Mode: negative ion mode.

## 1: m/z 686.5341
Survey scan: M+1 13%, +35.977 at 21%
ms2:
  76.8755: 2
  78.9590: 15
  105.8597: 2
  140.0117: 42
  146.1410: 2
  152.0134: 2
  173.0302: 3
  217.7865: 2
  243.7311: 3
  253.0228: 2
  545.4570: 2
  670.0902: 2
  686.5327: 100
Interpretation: Probably PE-Cer 36:2;O2, C38H75N2O6P, as [M-H]-. What was isolated is the M+1 isotope of that ion. Confidence 0.74. Retention 11.4 min. Energy setting: 30.

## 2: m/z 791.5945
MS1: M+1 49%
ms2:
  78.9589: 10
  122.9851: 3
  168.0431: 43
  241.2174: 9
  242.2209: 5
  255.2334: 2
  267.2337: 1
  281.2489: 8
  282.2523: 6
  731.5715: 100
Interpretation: Tentatively the lipid SM 36:1;O3 (C41H83N2O7P, [M+HCOO]-). Confidence 0.66. Retention 11.4 min. Energy setting: 30.
Annotated peaks: 731.5715 C40H80N2O7P- (loss of C2H4O2); 281.2489 C18H33O2-; 241.2174 C15H29O2-; 168.0431 C4H11NO4P-; 78.9589 O3P-

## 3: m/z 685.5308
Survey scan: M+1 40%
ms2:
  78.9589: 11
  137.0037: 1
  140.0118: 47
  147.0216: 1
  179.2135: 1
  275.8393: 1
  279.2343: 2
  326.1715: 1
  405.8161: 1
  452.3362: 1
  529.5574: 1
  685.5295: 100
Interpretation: Tentatively the lipid PE-Cer 36:2;O2 (C38H75N2O6P, [M-H]-). Confidence 0.69. Retention 11.4 min. Energy setting: 30.
Annotated peaks: 685.5295 C38H74N2O6P- precursor; 279.2343 C18H31O2-; 140.0118 C2H7NO4P-; 78.9589 O3P-

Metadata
Source: Helicoverpa armigera
Instrument: Thermo Fusion Tribrid Orbitrap
This injection: treatment: artificial diet (control); material: whole larvae; medium: artificial diet; time: mid response (12-24 h); method: negative mode; sample source: Mid
Dataset: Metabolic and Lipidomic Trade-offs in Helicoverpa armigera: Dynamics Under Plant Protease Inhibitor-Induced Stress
